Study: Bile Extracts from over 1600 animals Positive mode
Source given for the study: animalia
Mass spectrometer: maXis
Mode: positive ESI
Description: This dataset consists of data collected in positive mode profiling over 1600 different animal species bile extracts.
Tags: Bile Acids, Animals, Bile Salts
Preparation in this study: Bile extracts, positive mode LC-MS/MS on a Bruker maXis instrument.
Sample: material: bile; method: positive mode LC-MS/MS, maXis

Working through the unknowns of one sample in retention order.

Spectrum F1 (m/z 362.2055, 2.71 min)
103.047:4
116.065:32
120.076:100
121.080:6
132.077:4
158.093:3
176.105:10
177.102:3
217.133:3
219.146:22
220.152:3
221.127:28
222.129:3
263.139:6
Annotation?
Likely formula C19H27N3O4 ([M+H]+, ion C19H28N3O4+).
Structure candidates for C19H27N3O4 [M+H]+, most likely first: Val-Phe-Pro, CC(C)C(N)C(=O)NC(Cc1ccccc1)C(=O)N1CCCC1C(=O)O, p=0.48; Phe-Val-Pro, CC(C)C(NC(=O)C(N)Cc1ccccc1)C(=O)N1CCCC1C(=O)O, p=0.04; none of these, p=0.48
Peaks: 120.076 C3H10N3O2+; 132.077 C4H10N3O2+; 221.127 C12H17N2O2+ loss of C7H11NO2; 263.139 C14H19N2O3+ loss of C5H9NO

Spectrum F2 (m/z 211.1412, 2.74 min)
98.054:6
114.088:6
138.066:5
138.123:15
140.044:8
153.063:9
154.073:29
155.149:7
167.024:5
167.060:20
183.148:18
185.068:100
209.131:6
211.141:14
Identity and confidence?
Composition C11H19N2O2+; not identified further. A better scan would help confirm this. Some main peaks are unassigned, so the spectrum may be mixed.

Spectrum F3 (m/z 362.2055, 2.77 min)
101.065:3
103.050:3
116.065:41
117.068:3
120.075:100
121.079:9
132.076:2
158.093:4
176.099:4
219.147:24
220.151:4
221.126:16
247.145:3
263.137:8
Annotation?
Likely formula C19H27N3O4 ([M+H]+, ion C19H28N3O4+).
Structure candidates for C19H27N3O4 [M+H]+, most likely first: Val-Phe-Pro, CC(C)C(N)C(=O)NC(Cc1ccccc1)C(=O)N1CCCC1C(=O)O, p=0.48; Phe-Val-Pro, CC(C)C(NC(=O)C(N)Cc1ccccc1)C(=O)N1CCCC1C(=O)O, p=0.04; none of these, p=0.48
Peaks: 120.075 C3H10N3O2+; 219.147 C13H19N2O+ loss of C6H9NO3; 221.126 C12H17N2O2+ loss of C7H11NO2; 263.137 C14H19N2O3+ loss of C5H9NO

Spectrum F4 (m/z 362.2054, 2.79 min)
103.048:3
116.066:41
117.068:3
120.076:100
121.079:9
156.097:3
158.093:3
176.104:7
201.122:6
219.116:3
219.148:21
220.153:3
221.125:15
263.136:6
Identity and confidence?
Likely formula C19H27N3O4 ([M+H]+, ion C19H28N3O4+).
Structure candidates for C19H27N3O4 [M+H]+, most likely first: Val-Phe-Pro, CC(C)C(N)C(=O)NC(Cc1ccccc1)C(=O)N1CCCC1C(=O)O, p=0.48; Phe-Val-Pro, CC(C)C(NC(=O)C(N)Cc1ccccc1)C(=O)N1CCCC1C(=O)O, p=0.04; none of these, p=0.48
Peaks: 120.076 C3H10N3O2+; 201.122 C9H17N2O3+ loss of C10H11NO; 219.148 C13H19N2O+ loss of C6H9NO3; 263.136 C14H19N2O3+ loss of C5H9NO

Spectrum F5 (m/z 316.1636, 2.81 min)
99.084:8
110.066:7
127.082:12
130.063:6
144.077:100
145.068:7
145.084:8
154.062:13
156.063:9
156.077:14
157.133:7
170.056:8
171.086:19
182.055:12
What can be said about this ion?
Likely formula C17H21N3O3 ([M+H]+, ion C17H22N3O3+). A better scan would help confirm this.
Structure candidates for C17H21N3O3 [M+H]+, most likely first: CC(C)C(NC(=O)C1Cc2c([nH]c3ccccc23)CN1)C(=O)O (in silico), p=0.18; CC(C)C(NC(=O)N1CCc2c([nH]c3ccccc23)C1)C(=O)O, p=0.03; none of these, p=0.79
Peaks: 144.077 C5H10N3O2+ loss of C12H12O; 154.062 C6H8N3O2+ loss of C11H14O; 156.077 C6H10N3O2+ loss of C11H12O; 157.133 C8H17N2O+ loss of C9H5NO2; 170.056 C6H8N3O3+ loss of C11H14; 182.055 C7H8N3O3+ loss of C10H14

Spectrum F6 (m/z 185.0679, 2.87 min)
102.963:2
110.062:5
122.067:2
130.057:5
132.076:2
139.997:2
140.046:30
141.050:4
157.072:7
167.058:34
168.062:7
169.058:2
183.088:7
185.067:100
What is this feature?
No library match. Ranked ion formulas (unconfirmed): C6H9N4O3+ 0.64; C4H14N2O4P+ 0.19. The first would be C6H8N4O3 as [M+H]+. Assuming C6H9N4O3+: main product ions: 167.058 C6H7N4O2+, 157.072 C5H9N4O2+, 140.046 C5H6N3O2+. Losses from the precursor: H2O to 167.058, CO to 157.072, CH3NO to 140.046.

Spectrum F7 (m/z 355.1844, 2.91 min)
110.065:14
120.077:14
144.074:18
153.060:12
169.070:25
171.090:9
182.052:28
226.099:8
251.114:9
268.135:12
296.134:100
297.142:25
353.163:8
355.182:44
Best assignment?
Best ion formula, uncertain: C18H23N6O2+. A better scan would help confirm this. Some main peaks are unassigned, so the spectrum may be mixed.

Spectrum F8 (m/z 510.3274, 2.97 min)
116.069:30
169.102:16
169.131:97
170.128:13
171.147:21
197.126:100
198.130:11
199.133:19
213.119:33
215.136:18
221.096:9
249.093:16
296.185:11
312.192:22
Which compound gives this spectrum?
Likely formula C25H43N5O6 ([M+H]+, ion C25H44N5O6+). Class: Polypeptides. A better scan would help confirm this.
Peaks: 169.102 C13H13+; 170.128 C8H16N3O+; 213.119 C5H17N4O5+; 221.096 C16H13O+; 249.093 C17H13O2+; 296.185 C16H26NO4+; 312.192 C15H26N3O4+ loss of C10H18N2O2

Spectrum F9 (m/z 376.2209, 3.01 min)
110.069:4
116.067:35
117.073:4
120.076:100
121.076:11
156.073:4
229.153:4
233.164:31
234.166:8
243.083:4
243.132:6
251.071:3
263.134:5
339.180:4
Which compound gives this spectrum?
Likely formula C20H29N3O4 ([M+H]+, ion C20H30N3O4+).
Structure candidates for C20H29N3O4 [M+H]+, most likely first: Leu-Phe-Pro, CC(C)CC(N)C(=O)NC(Cc1ccccc1)C(=O)N1CCCC1C(=O)O, p=0.23; Phe-Leu-Pro, CC(C)CC(NC(=O)C(N)Cc1ccccc1)C(=O)N1CCCC1C(=O)O, p=0.18; Ile-Phe-Pro, CCC(C)C(N)C(=O)NC(Cc1ccccc1)C(=O)N1CCCC1C(=O)O, p=0.11; Phe-Ile-Pro, CCC(C)C(NC(=O)C(N)Cc1ccccc1)C(=O)N1CCCC1C(=O)O, p=0.08; none of these, p=0.40
Peaks: 120.076 C3H10N3O2+; 229.153 C11H21N2O3+ loss of C9H9NO; 233.164 C14H21N2O+ loss of C6H9NO3; 243.132 C11H19N2O4+ loss of C9H11N

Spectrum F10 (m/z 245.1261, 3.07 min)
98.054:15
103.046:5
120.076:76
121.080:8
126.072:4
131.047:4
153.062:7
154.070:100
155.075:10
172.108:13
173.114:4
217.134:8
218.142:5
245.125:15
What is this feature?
Best ion formula, uncertain: C14H17N2O2+. A better scan would help confirm this. Some main peaks are unassigned, so the spectrum may be mixed.

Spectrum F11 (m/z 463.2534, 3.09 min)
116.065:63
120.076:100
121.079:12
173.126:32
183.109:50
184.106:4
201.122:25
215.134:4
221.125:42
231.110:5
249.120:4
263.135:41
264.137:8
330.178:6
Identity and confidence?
Likely formula C23H34N4O6 ([M+H]+, ion C23H35N4O6+).
Structure candidates for C23H34N4O6 [M+H]+, most likely first: CC(C)C(N)C(=O)NC(C(=O)NC(Cc1ccccc1)C(=O)N1CCCC1C(=O)O)C(C)O (in silico), p=0.07; CC(C)C(NC(=O)C(NC(=O)C(N)Cc1ccccc1)C(C)O)C(=O)N1CCCC1C(=O)O (in silico), p=0.03; none of these, p=0.90
Peaks: 120.076 C3H10N3O2+; 183.109 C4H15N4O4+; 184.106 C8H14N3O2+; 201.122 C9H17N2O3+; 221.125 C7H17N4O4+; 249.120 C8H17N4O5+; 263.135 C9H19N4O5+

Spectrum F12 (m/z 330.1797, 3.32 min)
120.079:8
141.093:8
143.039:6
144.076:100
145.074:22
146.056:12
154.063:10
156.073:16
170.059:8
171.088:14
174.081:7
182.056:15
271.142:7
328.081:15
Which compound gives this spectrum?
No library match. Ranked ion formulas (unconfirmed): C18H24N3O3+ 0.48.

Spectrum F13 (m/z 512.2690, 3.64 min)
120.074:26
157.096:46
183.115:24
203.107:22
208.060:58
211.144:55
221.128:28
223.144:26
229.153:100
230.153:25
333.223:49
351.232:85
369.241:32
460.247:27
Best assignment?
Best ion formula, uncertain: C26H42NO7S+. Class: Steroids and steroid derivatives. A better scan would help confirm this.
Structure candidates for C26H41NO7S [M+H]+, most likely first: CC(CCC(=O)NCCS(=O)(=O)O)C1CCC2C3C(=O)CC4CC(O)CCC4(C)C3CC(=O)C12C (in silico), p=0.10; none of these, p=0.90
Peaks: 183.115 C14H15+; 208.060 C10H10NO4+; 230.153 C15H20NO+

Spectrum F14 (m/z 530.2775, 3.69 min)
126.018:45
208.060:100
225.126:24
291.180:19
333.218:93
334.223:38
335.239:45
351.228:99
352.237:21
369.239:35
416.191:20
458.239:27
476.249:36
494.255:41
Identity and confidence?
Composition C26H44NO8S+; not identified further. Class: Steroids and steroid derivatives. A better scan would help confirm this.
Peaks: 126.018 C5H4NO3+; 208.060 C10H10NO4+; 225.126 C16H17O+; 333.218 C24H29O+ loss of C2H15NO7S; 351.228 C24H31O2+ loss of C2H13NO6S; 369.239 C24H33O3+ loss of C2H11NO5S; 416.191 C23H30NO4S+ loss of C3H14O4; 458.239 C26H36NO4S+ loss of H8O4; 476.249 C26H38NO5S+ loss of 3 H2O; 494.255 C26H40NO6S+ loss of 2 H2O

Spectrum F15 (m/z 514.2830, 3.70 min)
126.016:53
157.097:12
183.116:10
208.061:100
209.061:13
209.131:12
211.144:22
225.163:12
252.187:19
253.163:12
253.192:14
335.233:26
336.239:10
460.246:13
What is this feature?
[M+H]+ of C26H43NO7S; best candidate, uncertain: 7-oxo-taurodeoxycholate, CC(CCC(=O)NCCS(=O)(=O)O)C1CCC2C3C(=O)CC4CC(O)CCC4(C)C3CC(O)C12C. Class: Steroids and steroid derivatives. A better scan would help confirm this.
Structure candidates for C26H43NO7S [M+H]+, most likely first: 7-oxo-taurodeoxycholate, CC(CCC(=O)NCCS(=O)(=O)O)C1CCC2C3C(=O)CC4CC(O)CCC4(C)C3CC(O)C12C, p=0.64; none of these, p=0.36
Peaks: 183.116 C14H15+; 208.061 C10H10NO4+; 209.131 C16H17+; 225.163 C17H21+; 253.192 C19H25+; 335.233 C24H31O+ loss of C2H13NO6S; 460.246 C26H38NO4S+ loss of 3 H2O
